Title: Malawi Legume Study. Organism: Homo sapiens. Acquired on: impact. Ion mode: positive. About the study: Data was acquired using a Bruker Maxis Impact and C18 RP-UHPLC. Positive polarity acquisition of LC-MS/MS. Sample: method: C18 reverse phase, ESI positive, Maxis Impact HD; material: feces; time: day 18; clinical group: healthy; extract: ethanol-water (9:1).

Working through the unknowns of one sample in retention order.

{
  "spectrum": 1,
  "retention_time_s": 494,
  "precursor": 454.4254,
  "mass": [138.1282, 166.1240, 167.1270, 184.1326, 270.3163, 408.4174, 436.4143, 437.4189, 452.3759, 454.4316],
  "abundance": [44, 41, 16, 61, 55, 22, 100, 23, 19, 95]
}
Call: Losses from the precursor: H2O to 436.4143, CH2O2 to 408.4174. Candidate ion formulas, none certain: C28H56NO3+ (score 0.96, explains 52%). Top candidate: [M+H]+ of C28H55NO3. Assuming C28H56NO3+: fragments: 436.4143 C28H54NO2+, 408.4174 C27H54NO+, 270.3163 C18H40N+, 184.1326 C10H18NO2+, 166.1240 C10H16NO+, 138.1282 C9H16N+.

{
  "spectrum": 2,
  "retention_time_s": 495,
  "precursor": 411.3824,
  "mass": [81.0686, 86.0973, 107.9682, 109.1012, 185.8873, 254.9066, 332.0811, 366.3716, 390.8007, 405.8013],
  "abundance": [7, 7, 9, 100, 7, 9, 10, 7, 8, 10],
  "annotation": ["C6H9+", "", "", "C8H13+", "", "", "", "", "", ""]
}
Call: Composition C26H51O3+; not identified further. A better scan would help confirm this. Estimated probability 0.91.
Ranked candidates for C26H50O3 [M+H]+: 4-(oxolan-2-yl)butan-2-yl octadecanoate, CCCCCCCCCCCCCCCCCC(=O)OC(C)CCC1CCCO1 (0.12) | none of these (0.88)

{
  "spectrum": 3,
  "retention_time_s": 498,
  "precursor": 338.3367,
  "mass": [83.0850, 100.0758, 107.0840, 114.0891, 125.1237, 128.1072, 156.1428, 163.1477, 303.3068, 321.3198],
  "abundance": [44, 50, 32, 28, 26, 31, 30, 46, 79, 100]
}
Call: By mass alone: 83.0850 C6H11+.

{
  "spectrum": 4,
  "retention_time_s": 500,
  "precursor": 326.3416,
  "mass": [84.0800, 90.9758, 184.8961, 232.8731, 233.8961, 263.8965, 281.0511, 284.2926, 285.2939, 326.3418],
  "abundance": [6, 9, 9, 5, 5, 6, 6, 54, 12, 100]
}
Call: Ion formula probably C21H44NO+. A better scan would help confirm this.

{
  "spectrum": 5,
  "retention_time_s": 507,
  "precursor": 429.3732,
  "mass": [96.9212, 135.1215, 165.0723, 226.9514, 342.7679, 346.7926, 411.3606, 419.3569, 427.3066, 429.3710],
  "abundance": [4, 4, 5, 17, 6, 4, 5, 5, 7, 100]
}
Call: Ion formula probably C29H49O2+.

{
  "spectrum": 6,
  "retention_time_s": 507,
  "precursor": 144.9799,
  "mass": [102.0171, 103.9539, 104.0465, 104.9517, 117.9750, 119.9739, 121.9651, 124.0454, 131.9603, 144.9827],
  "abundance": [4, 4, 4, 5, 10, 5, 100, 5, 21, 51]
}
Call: Likely inorganic or metal-containing ion. Estimated probability 0.80.

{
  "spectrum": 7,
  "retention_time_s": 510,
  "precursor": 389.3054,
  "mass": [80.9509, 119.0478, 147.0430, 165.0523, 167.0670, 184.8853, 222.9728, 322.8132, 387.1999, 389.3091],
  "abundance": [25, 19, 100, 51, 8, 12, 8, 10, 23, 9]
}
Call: Ion formula probably C25H41O3+. A better scan would help confirm this.

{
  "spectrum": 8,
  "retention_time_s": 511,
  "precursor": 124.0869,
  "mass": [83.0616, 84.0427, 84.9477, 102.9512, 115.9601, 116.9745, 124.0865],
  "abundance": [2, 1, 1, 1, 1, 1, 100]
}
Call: Ion formula probably C6H10N3+. A better scan would help confirm this.
